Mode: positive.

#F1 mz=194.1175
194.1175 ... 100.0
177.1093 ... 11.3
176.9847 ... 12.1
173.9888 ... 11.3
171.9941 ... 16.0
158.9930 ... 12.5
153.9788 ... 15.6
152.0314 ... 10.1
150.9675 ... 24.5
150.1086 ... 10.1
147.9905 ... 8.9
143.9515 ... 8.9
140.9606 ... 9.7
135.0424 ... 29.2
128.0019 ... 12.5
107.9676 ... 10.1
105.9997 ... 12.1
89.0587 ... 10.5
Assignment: Ion formula probably C11H16NO2+. Some main peaks are unassigned, so the spectrum may be mixed. Observed at 90 s.

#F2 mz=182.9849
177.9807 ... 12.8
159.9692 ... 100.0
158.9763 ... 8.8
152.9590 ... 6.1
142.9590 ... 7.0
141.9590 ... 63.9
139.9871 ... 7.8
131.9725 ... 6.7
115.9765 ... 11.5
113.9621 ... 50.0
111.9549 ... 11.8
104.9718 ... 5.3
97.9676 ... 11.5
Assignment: Likely inorganic or metal-containing ion. Observed at 91 s.

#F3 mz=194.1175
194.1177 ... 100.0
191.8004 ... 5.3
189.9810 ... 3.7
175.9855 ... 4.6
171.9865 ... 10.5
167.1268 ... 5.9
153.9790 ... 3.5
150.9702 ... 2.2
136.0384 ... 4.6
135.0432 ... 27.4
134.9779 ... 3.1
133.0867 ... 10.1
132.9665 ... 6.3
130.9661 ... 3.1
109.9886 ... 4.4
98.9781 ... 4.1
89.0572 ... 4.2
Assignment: Likely formula C11H15NO2 ([M+H]+, ion C11H16NO2+). Observed at 92 s.

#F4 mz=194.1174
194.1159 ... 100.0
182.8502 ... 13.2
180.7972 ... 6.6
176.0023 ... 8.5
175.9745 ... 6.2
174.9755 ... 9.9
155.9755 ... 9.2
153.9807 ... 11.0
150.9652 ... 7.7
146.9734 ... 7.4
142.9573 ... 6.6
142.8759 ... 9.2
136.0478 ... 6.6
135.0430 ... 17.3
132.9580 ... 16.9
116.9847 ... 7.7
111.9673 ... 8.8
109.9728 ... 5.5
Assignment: Ion formula probably C11H16NO2+. Observed at 93 s.

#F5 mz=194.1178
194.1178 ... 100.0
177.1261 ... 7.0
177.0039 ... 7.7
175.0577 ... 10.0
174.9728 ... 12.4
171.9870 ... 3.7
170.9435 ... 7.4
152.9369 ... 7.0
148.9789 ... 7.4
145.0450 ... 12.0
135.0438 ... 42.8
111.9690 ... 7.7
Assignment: Ion formula probably C11H16NO2+. Observed at 95 s.

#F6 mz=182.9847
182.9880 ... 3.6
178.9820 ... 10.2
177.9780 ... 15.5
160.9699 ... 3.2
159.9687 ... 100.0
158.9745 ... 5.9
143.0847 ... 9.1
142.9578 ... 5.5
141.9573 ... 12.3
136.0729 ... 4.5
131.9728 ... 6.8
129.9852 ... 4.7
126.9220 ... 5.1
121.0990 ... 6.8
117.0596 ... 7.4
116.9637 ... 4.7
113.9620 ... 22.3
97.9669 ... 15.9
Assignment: Likely inorganic or metal-containing ion. Observed at 95 s.

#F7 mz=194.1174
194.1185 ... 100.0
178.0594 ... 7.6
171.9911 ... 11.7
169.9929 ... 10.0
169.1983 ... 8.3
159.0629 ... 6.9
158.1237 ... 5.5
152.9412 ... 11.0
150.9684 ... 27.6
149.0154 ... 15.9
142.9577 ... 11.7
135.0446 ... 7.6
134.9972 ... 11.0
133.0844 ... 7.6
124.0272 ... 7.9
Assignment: Ion formula probably C11H16NO2+. Observed at 96 s.

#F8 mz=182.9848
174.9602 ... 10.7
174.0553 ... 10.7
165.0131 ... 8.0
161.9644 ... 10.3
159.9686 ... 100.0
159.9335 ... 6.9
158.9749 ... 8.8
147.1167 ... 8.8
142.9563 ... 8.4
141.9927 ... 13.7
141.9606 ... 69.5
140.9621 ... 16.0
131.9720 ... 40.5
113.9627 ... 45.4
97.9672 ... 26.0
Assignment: Likely inorganic or metal-containing ion. Observed at 96 s.

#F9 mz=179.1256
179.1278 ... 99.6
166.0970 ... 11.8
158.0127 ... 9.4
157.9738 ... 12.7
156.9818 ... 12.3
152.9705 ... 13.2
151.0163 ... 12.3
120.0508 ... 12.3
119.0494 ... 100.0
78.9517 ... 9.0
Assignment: Ion formula probably C11H16NO+. What was isolated is the M+1 isotope of that ion. Observed at 97 s.

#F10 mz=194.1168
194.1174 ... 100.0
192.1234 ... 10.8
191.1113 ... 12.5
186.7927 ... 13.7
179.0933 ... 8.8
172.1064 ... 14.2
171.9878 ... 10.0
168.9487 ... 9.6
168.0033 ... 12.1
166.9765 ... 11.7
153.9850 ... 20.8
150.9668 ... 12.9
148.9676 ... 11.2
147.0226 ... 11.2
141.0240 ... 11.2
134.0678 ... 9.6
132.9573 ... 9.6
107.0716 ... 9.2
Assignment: Ion formula probably C11H16NO2+. This scan alone may not settle the call. Some main peaks are unassigned, so the spectrum may be mixed. Observed at 98 s.

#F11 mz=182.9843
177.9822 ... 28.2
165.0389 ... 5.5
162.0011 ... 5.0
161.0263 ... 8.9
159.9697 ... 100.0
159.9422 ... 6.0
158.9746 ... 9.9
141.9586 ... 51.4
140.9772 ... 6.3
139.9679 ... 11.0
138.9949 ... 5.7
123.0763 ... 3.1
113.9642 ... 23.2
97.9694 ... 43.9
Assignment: Likely inorganic or metal-containing ion. Observed at 98 s.

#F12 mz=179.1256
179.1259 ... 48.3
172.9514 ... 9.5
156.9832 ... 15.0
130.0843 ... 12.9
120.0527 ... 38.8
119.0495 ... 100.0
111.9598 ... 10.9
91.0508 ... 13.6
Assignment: Composition C11H16NO+; not identified further. What was isolated is the M+1 isotope of that ion. Observed at 99 s.

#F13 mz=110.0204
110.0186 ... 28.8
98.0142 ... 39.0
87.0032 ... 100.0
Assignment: Probably not a sample metabolite as such: magnesium adduct ion, MgC2H4N3O+. This scan alone may not settle the call. Observed at 99 s.

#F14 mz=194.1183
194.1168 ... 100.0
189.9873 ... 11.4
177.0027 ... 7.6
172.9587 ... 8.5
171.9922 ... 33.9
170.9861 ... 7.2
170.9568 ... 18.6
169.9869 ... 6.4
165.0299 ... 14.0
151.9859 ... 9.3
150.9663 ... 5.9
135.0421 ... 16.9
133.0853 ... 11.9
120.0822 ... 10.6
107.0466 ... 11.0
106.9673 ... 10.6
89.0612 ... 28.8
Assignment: Composition C11H16NO2+; not identified further. This scan alone may not settle the call. Observed at 100 s.

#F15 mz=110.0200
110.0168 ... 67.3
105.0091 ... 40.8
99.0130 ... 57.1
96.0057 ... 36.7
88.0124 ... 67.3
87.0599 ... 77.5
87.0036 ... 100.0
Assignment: Probably not a sample metabolite as such: magnesium adduct ion, MgC2H7O2Na+. This scan alone may not settle the call. Observed at 106 s.

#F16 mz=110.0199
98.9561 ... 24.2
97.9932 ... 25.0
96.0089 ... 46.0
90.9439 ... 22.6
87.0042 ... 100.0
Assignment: Probably not a sample metabolite as such: magnesium adduct ion, MgC2H4N3O+. This scan alone may not settle the call. Observed at 106 s.

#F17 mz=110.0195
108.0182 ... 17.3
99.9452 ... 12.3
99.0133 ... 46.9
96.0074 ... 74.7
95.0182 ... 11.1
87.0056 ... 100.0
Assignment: Probably not a sample metabolite as such: magnesium adduct ion, MgC2H7O2Na+. Observed at 109 s.

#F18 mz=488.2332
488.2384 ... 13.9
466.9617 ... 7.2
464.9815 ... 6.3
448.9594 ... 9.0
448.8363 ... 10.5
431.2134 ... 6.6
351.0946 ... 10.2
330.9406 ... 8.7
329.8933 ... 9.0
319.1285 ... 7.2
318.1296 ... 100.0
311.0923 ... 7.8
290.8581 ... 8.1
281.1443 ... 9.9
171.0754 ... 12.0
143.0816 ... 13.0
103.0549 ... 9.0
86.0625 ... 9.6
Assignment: [M+H]+ of C24H33N5O4S; probably Cc1ncsc1-c1ccc(CNC(=O)C2CC(O)CN2C(=O)C(NC(=O)CN)C(C)(C)C)cc1 or a near isomer. Observed at 112 s.
Chance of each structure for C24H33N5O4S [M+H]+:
Cc1ncsc1-c1ccc(CNC(=O)C2CC(O)CN2C(=O)C(NC(=O)CN)C(C)(C)C)cc1 (0.72)
not listed (0.28)
Fragment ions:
m/z 103.0549 C8H7+
m/z 143.0816 C6H11N2O2+
m/z 171.0754 C7H11N2O3+
m/z 318.1296 C21H20NS+
m/z 431.2134 C22H31N4O3S+ loss of C2H3NO

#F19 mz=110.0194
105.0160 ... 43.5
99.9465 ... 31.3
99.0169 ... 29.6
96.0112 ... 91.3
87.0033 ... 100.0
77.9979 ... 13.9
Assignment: Probably not a sample metabolite as such: magnesium adduct ion, MgC2H7O2Na+. This scan alone may not settle the call. Observed at 112 s.

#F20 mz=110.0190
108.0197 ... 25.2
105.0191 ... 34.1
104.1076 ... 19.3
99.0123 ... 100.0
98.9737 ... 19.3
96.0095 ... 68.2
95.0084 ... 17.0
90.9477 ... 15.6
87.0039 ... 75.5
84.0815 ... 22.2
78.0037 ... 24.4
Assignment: Probably not a sample metabolite as such: magnesium adduct ion, MgC2H7O2Na+. Observed at 113 s.

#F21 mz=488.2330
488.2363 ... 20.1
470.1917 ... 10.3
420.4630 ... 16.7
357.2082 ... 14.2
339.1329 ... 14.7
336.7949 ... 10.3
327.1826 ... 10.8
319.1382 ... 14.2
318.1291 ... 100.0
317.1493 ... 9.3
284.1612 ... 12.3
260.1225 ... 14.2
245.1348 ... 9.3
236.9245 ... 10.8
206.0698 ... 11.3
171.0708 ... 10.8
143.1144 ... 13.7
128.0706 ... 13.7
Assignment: [M+H]+ of C24H33N5O4S; probably Cc1ncsc1-c1ccc(CNC(=O)C2CC(O)CN2C(=O)C(NC(=O)CN)C(C)(C)C)cc1 or a near isomer. Observed at 114 s.
Chance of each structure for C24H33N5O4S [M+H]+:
Cc1ncsc1-c1ccc(CNC(=O)C2CC(O)CN2C(=O)C(NC(=O)CN)C(C)(C)C)cc1 (0.73)
not listed (0.27)
Fragment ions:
m/z 128.0706 C6H10NO2+
m/z 245.1348 C16H21S+
m/z 317.1493 C17H21N2O4+
m/z 318.1291 C21H20NS+
m/z 339.1329 C19H19N2O4+
m/z 488.2363 precursor

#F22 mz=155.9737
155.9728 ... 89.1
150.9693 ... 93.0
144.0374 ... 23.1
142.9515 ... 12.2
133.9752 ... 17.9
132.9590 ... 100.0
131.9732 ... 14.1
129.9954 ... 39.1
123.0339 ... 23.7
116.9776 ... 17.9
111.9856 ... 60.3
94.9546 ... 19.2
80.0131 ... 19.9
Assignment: Likely inorganic or metal-containing ion. Observed at 114 s.

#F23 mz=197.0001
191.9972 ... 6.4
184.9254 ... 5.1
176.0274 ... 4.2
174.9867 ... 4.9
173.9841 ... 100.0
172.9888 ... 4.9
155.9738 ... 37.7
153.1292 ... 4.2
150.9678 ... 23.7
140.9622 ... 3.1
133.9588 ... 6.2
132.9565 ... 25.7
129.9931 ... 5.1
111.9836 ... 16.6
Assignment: Likely inorganic or metal-containing ion. Observed at 114 s.

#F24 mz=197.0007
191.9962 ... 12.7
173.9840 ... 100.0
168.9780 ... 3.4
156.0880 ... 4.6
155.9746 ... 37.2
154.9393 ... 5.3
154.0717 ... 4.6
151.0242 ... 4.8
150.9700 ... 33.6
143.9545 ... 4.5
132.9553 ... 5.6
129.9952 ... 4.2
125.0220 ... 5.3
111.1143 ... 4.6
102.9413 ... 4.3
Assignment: Likely inorganic or metal-containing ion. Observed at 116 s.

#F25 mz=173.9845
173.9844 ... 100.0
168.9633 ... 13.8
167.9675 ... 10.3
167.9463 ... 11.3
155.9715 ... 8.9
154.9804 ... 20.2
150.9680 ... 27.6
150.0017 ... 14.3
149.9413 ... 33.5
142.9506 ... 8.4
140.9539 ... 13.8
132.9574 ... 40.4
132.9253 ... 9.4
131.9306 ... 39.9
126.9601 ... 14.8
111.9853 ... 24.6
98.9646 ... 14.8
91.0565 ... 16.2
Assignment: Ion formula probably C5H4NO4S+. This scan alone may not settle the call. Observed at 116 s.

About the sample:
MS platform: maXis
Run type: blank
Study: CalTech murine model autism study
Keywords: mouse, autism, fecal, brain, placenta, intestine
Repository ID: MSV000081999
